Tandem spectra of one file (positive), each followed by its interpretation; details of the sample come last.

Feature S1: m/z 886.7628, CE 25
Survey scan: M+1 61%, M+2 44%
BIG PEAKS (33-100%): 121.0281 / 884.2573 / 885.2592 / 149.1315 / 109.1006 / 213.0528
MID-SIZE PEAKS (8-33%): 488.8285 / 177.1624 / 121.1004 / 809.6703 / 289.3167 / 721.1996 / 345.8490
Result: Unassigned. RT = 25.0 min

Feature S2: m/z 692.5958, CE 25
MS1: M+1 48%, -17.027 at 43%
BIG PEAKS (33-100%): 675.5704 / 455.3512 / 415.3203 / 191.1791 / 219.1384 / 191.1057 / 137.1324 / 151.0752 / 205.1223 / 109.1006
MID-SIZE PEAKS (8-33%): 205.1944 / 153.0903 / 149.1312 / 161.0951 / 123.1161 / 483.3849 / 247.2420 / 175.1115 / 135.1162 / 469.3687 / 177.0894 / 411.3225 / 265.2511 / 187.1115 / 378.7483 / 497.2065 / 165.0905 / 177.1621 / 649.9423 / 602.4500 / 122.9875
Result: Ion C46H78NO3+, likely [M+NH4]+ of C46H74O3; structure open. RT = 25.5 min.
Peak assignments: 109.1006 C8H13+ | 123.1161 C9H15+ | 135.1162 C10H15+ | 137.1324 C10H17+ | 149.1312 C11H17+ | 151.0752 C9H11O2+ | 153.0903 C9H13O2+ | 161.0951 C11H13O+ | 165.0905 C10H13O2+ | 175.1115 C12H15O+ | 177.0894 C11H13O2+ | 177.1621 C13H21+ | 187.1115 C13H15O+ | 191.1057 C12H15O2+ | 191.1791 C14H23+ | 205.1944 C15H25+ | 265.2511 C18H33O+ | 411.3225 C28H43O2+
Chance of each structure for C46H74O3 [M+NH4]+: 0.17 CCCCCCCCC=CCCCCCCCC(=O)Oc1cc2c(c(C)c1C)OC(C)(CCC=C(C)CCC=C(C)CCC=C(C)C)CC2 (in silico) | 0.04 CCCCCCCCC=CCCCCCCCC(=O)Oc1cc(C)c2c(c1C)CCC(C)(CCC=C(C)CCC=C(C)CCC=C(C)C)O2 (in silico) | 0.79 none of these

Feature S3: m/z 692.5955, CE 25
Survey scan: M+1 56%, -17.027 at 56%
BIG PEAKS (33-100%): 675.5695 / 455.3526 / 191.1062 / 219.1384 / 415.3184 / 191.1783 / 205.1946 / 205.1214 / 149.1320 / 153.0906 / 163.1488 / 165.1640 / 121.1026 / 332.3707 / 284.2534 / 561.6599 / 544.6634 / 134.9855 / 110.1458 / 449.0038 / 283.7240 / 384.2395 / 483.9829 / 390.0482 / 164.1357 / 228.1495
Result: Best ion formula, uncertain: C46H78NO3+. A better scan would help confirm this. RT = 25.6 min

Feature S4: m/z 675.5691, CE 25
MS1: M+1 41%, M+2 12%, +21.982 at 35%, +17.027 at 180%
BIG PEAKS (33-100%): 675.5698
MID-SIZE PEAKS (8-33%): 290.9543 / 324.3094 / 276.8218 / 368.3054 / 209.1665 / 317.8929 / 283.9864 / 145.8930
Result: Likely inorganic or metal-containing ion. RT = 25.6 min

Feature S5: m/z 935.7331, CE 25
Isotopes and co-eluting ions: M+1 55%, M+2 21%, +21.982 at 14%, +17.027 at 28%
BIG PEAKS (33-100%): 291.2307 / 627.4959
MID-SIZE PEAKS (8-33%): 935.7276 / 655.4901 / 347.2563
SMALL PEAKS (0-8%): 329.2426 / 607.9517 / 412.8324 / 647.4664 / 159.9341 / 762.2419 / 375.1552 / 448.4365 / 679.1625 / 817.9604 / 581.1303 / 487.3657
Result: Best ion formula, uncertain: C59H99O8+. RT = 25.7 min.
Peak assignments: 291.2307 C19H31O2+ | 347.2563 C22H35O3+ | 627.4959 C40H67O5+ | 655.4901 C41H67O6+ | 935.7276 C59H99O8+ precursor

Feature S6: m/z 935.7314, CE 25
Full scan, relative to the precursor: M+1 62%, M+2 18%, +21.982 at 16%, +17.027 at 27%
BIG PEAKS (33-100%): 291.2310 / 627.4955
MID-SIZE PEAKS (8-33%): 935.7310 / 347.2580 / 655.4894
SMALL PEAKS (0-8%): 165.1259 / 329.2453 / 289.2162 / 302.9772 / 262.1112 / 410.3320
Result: Best ion formula, uncertain: C59H99O8+. RT = 25.8 min.
Peak assignments: 291.2310 C19H31O2+ | 627.4955 C40H67O5+ | 655.4894 C41H67O6+ | 935.7310 C59H99O8+ precursor

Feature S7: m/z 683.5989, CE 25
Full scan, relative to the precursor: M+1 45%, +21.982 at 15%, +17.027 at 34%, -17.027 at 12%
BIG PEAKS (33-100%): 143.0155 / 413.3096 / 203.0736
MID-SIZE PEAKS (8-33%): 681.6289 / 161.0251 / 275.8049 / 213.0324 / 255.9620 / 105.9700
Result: Ion C42H83O4S+, likely [M+H]+ of C42H82O4S; structure open. RT = 26.0 min.
Peak assignments: 143.0155 C6H7O2S+ | 161.0251 C6H9O3S+ | 203.0736 C9H15O3S+
Chance of each structure for C42H82O4S [M+H]+: 0.48 octadecyl 3-(3-octadecoxy-3-oxopropyl)sulfanylpropanoate, CCCCCCCCCCCCCCCCCCOC(=O)CCSCCC(=O)OCCCCCCCCCCCCCCCCCC | 0.06 CC(C)CCCCCCCCCCCCCCCOC(=O)CCSCCC(=O)OCCCCCCCCCCCCCCCC(C)C | 0.46 none of these

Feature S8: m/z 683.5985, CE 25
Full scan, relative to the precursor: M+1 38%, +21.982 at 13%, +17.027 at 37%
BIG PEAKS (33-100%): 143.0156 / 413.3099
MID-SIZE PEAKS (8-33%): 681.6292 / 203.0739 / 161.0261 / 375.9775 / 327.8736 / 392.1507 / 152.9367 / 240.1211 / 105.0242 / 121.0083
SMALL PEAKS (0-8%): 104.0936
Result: Tentatively octadecyl 3-(3-octadecoxy-3-oxopropyl)sulfanylpropanoate, CCCCCCCCCCCCCCCCCCOC(=O)CCSCCC(=O)OCCCCCCCCCCCCCCCCCC or a related isomer (C42H82O4S, [M+H]+). A better scan would help confirm this. RT = 26.0 min.
Peak assignments: 143.0156 C6H7O2S+ | 161.0261 C6H9O3S+
Chance of each structure for C42H82O4S [M+H]+: 0.54 octadecyl 3-(3-octadecoxy-3-oxopropyl)sulfanylpropanoate, CCCCCCCCCCCCCCCCCCOC(=O)CCSCCC(=O)OCCCCCCCCCCCCCCCCCC | 0.46 none of these

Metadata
Source: Hevea brasiliensis
Mass spectrometer: Thermo LTQ XL
Material: latex
Strain: RRIM 600
Method: positive mode, reversed phase C18
Run details: chromatography: Reversed phase; CERI L-column3 C18 Metal-Free column (100 x 2mm, 2µm); sample source: Latex; species: H. brasiliensis RRIM 600
Study: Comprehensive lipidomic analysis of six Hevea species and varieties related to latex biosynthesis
